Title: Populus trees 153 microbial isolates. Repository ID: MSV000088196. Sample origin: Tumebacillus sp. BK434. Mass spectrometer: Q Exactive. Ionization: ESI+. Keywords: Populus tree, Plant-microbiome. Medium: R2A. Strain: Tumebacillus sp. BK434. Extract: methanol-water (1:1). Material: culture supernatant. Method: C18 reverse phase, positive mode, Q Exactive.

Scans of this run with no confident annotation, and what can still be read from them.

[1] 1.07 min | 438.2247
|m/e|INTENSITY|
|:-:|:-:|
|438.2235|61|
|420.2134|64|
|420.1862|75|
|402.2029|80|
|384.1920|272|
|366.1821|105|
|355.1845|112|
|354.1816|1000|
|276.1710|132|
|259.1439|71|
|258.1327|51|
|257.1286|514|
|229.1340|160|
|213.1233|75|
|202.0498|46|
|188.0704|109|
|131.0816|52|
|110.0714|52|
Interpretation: C21H32N3O7+; most likely C21H31N3O7 as [M+H]+. No structure assigned. Confidence 0.74.
Peaks:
- 110.0714 C5H8N3+
- 131.0816 C5H11N2O2+
- 188.0704 C11H10NO2+
- 202.0498 C11H8NO3+
- 213.1233 C10H17N2O3+
- 229.1340 C14H17N2O+
- 257.1286 C15H17N2O2+
- 259.1439 C15H19N2O2+
- 276.1710 C15H22N3O2+
- 354.1816 C20H24N3O3+ loss of CH8O4
- 366.1821 C21H24N3O3+ loss of H8O4
- 384.1920 C21H26N3O4+ loss of 3 H2O
- 402.2029 C21H28N3O5+ loss of 2 H2O
- 420.2134 C21H30N3O6+ loss of H2O
- 438.2235 C21H32N3O7+ precursor

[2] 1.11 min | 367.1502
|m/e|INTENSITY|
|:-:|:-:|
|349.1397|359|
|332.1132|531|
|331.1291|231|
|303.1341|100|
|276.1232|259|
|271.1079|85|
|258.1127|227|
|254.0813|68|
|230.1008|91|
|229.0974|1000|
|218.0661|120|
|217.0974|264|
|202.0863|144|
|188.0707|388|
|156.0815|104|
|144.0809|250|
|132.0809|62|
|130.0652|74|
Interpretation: [M+H]+ of C17H22N2O7; probably 1-beta-D-Glucopyranosyl-L-tryptophan, NC(Cc1cn(C2OC(CO)C(O)C(O)C2O)c2ccccc12)C(=O)O or a near isomer. Confidence 0.84.
Peaks:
- 130.0652 C9H8N+
- 132.0809 C9H10N+
- 144.0809 C10H10N+
- 156.0815 C11H10N+
- 188.0707 C11H10NO2+
- 202.0863 C12H12NO2+
- 217.0974 C12H13N2O2+
- 218.0661 C8H12NO6+
- 229.0974 C13H13N2O2+
- 254.0813 C15H12NO3+
- 258.1127 C15H16NO3+
- 271.1079 C15H15N2O3+ loss of C2H8O4
- 276.1232 C15H18NO4+ loss of C2H5NO3
- 303.1341 C16H19N2O4+ loss of CH2O2 + H2O
- 331.1291 C17H19N2O5+ loss of 2 H2O
- 332.1132 C17H18NO6+ loss of H2O + NH3
- 349.1397 C17H21N2O6+ loss of H2O
Chance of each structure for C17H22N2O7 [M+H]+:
- Tryptophan 2-C-mannoside, NC(Cc1c(C2OC(CO)C(O)C(O)C2O)[nH]c2ccccc12)C(=O)O (30%)
- 1-beta-D-Glucopyranosyl-L-tryptophan, NC(Cc1cn(C2OC(CO)C(O)C(O)C2O)c2ccccc12)C(=O)O (22%)
- O=C(O)C1Cc2c([nH]c3ccccc23)C(C(O)C(O)C(O)C(O)CO)N1 (3%)
- something else (45%)

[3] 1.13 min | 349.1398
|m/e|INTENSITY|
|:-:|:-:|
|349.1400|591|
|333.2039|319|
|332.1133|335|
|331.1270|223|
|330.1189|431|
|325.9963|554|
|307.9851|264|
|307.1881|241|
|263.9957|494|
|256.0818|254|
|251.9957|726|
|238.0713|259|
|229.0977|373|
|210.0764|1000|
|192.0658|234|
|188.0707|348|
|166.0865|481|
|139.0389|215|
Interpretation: C17H21N2O6+; most likely C17H20N2O6 as [M+H]+. No structure assigned. A better scan would help confirm this. Confidence 0.89.
Peaks:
- 139.0389 C7H7O3+
- 166.0865 C9H12NO2+
- 188.0707 C11H10NO2+
- 192.0658 C10H10NO3+
- 210.0764 C10H12NO4+
- 229.0977 C13H13N2O2+
- 238.0713 C11H12NO5+
- 256.0818 C11H14NO6+ loss of C6H7N
- 332.1133 C17H18NO6+ loss of NH3
- 349.1400 C17H21N2O6+ precursor
Chance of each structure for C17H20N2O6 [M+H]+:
- O=C(O)CCCC(NC(Cc1c[nH]c2ccccc12)C(=O)O)C(=O)O (17%)
- something else (83%)

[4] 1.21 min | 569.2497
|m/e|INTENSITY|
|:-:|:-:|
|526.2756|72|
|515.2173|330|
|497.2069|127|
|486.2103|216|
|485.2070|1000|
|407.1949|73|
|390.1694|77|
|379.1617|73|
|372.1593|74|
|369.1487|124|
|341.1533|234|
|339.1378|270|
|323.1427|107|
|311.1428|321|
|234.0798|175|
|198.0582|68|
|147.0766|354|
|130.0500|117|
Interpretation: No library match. No formula scored well. Mass differences fit 3 H2O to 515.2173. Fragments with one fitting formula: 147.0766 C5H11N2O3+, 130.0500 C5H8NO3+.

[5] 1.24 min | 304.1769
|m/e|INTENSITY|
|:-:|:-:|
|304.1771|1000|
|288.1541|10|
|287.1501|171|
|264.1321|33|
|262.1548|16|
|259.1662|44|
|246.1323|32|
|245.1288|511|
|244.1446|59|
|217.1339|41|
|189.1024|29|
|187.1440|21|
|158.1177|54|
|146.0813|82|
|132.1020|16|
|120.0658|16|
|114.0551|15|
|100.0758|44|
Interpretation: Tentatively N=C(N)NCCCC1NC(=O)C(Cc2ccccc2)NC1=O or a related isomer (C15H21N5O2, [M+H]+). Class: Carboxylic acids and derivatives. Confidence 0.64.
Peaks:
- 100.0758 C5H10NO+
- 158.1177 C8H16NO2+
- 187.1440 C9H19N2O2+
- 189.1024 C11H13N2O+
- 217.1339 C13H17N2O+ loss of C2H5N3O
- 244.1446 C14H18N3O+ loss of CH4N2O
- 245.1288 C14H17N2O2+ loss of CH5N3
- 287.1501 C15H19N4O2+ loss of NH3
- 304.1771 C15H22N5O2+ precursor
Chance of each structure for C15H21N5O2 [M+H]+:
- N=C(N)NCCCC1NC(=O)C(Cc2ccccc2)NC1=O (64%)
- something else (36%)

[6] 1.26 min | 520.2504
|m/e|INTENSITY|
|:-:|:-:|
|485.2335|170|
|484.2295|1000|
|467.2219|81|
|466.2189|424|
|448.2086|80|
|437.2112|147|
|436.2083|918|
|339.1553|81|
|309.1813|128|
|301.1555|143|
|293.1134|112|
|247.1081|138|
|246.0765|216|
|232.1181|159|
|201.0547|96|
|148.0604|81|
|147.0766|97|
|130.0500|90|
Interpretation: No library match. No formula scored well. Mass differences fit 2 H2O to 484.2295, 3 H2O to 466.2189. Fragments with one fitting formula: 147.0766 C5H11N2O3+, 130.0500 C5H8NO3+.

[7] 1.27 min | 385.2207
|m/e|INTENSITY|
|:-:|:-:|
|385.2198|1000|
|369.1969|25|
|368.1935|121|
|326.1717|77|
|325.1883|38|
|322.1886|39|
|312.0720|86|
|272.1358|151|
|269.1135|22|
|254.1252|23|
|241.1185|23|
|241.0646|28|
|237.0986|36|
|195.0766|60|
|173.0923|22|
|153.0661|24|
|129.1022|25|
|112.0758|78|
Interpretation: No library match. No formula scored well. Mass differences fit NH3 to 368.1935. Fragments with one fitting formula: 173.0923 C7H13N2O3+, 153.0661 C7H9N2O2+, 129.1022 C6H13N2O+, 112.0758 C6H10NO+.

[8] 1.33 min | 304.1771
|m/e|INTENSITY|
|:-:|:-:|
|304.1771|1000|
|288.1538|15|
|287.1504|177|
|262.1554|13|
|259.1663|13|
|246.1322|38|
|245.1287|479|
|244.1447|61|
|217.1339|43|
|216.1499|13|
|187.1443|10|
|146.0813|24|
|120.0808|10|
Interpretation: Tentatively N=C(N)NCCCC1NC(=O)C(Cc2ccccc2)NC1=O or a related isomer (C15H21N5O2, [M+H]+). Class: Carboxylic acids and derivatives. Confidence 0.66.
Peaks:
- 217.1339 C13H17N2O+ loss of C2H5N3O
- 244.1447 C14H18N3O+ loss of CH4N2O
- 245.1287 C14H17N2O2+ loss of CH5N3
- 287.1504 C15H19N4O2+ loss of NH3
- 304.1771 C15H22N5O2+ precursor
Chance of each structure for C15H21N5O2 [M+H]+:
- N=C(N)NCCCC1NC(=O)C(Cc2ccccc2)NC1=O (66%)
- something else (34%)

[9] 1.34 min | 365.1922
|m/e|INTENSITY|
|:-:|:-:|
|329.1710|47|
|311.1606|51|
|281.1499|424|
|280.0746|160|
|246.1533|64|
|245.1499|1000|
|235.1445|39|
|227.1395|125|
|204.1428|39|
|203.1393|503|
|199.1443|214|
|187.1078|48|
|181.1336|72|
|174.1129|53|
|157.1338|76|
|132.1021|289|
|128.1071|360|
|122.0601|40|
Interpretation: C15H29N2O8+; most likely C15H28N2O8 as [M+H]+. No structure assigned. Confidence 0.90.
Peaks:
- 122.0601 C7H8NO+
- 128.1071 C7H14NO+
- 132.1021 C6H14NO2+
- 157.1338 C8H17N2O+
- 174.1129 C8H16NO3+
- 181.1336 C10H17N2O+
- 187.1078 C8H15N2O3+
- 199.1443 C10H19N2O2+
- 203.1393 C9H19N2O3+
- 227.1395 C11H19N2O3+
- 245.1499 C11H21N2O4+
- 281.1499 C14H21N2O4+ loss of CH8O4
- 311.1606 C15H23N2O5+ loss of 3 H2O
- 329.1710 C15H25N2O6+ loss of 2 H2O

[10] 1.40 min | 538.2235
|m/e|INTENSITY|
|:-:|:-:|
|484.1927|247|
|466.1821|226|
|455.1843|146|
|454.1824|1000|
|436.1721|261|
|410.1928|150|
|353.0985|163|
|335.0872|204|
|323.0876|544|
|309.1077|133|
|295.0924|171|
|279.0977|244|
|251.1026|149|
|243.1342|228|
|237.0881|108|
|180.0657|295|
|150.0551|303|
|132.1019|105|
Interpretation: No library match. No formula scored well. Mass differences fit 3 H2O to 484.1927. Fragments with one fitting formula: 132.1019 C6H14NO2+.

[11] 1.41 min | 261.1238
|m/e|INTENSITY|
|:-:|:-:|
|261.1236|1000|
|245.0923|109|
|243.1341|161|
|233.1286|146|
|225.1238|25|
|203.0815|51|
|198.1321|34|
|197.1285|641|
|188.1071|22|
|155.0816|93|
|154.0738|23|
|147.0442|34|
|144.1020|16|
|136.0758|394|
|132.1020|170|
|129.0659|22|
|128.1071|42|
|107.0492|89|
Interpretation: The ion is C14H17N2O3+.

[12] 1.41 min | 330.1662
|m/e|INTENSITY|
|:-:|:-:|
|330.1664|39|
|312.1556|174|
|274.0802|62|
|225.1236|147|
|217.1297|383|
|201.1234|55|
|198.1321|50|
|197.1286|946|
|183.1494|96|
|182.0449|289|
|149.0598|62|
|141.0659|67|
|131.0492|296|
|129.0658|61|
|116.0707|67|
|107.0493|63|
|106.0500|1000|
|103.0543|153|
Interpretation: C14H24N3O6+; most likely C14H23N3O6 as [M+H]+. No structure assigned. Confidence 0.84.
Peaks:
- 103.0543 C8H7+
- 106.0500 C3H8NO3+
- 107.0493 C7H7O+
- 116.0707 C5H10NO2+
- 129.0658 C5H9N2O2+
- 131.0492 C9H7O+
- 141.0659 C6H9N2O2+
- 149.0598 C9H9O2+
- 182.0449 C8H8NO4+
- 183.1494 C10H19N2O+
- 197.1286 C10H17N2O2+
- 201.1234 C9H17N2O3+
- 225.1236 C11H17N2O3+
- 312.1556 C14H22N3O5+ loss of H2O
- 330.1664 C14H24N3O6+ precursor

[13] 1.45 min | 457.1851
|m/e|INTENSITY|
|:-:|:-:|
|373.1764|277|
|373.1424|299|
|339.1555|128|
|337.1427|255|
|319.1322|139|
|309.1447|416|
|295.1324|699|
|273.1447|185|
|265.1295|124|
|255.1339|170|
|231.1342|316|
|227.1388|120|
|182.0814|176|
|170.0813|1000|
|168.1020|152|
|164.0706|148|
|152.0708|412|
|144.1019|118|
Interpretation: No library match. No formula scored well. Mass differences fit C6H10O5 to 295.1324. Fragments with one fitting formula: 170.0813 C8H12NO3+, 152.0708 C8H10NO2+, 144.1019 C7H14NO2+.

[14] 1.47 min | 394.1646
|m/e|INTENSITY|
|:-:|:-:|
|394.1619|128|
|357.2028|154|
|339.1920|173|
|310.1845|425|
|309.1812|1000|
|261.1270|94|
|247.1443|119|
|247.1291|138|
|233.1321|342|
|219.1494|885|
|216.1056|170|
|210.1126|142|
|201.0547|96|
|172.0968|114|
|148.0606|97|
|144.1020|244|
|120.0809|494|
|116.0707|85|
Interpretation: C15H28N3O7S+; most likely C15H27N3O7S as [M+H]+. No structure assigned. A better scan would help confirm this. Confidence 0.70.
Peaks:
- 116.0707 C5H10NO2+
- 120.0809 C8H10N+
- 144.1020 C7H14NO2+
- 148.0606 C5H10NO4+
- 172.0968 C8H14NO3+
- 210.1126 C11H16NO3+
- 216.1056 C10H18NO2S+
- 219.1494 C13H19N2O+
- 233.1321 C10H21N2O2S+
- 247.1291 C10H19N2O5+
- 247.1443 C14H19N2O2+
- 261.1270 C11H21N2O3S+
- 394.1619 C15H28N3O7S+ precursor

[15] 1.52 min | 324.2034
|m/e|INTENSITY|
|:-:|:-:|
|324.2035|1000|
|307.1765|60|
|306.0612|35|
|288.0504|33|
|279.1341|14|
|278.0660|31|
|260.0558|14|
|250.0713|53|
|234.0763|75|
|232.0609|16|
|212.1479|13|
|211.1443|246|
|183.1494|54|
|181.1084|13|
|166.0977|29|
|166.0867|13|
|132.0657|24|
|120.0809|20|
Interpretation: Best ion formula, uncertain: C15H26N5O3+. Another ion of the same compound would help confirm this. Confidence 0.71.
Peaks:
- 120.0809 C8H10N+
- 132.0657 C5H10NO3+
- 166.0867 C9H12NO2+
- 166.0977 C8H12N3O+
- 181.1084 C8H13N4O+
- 183.1494 C10H19N2O+
- 211.1443 C11H19N2O2+
- 307.1765 C15H23N4O3+ loss of NH3
- 324.2035 C15H26N5O3+ precursor
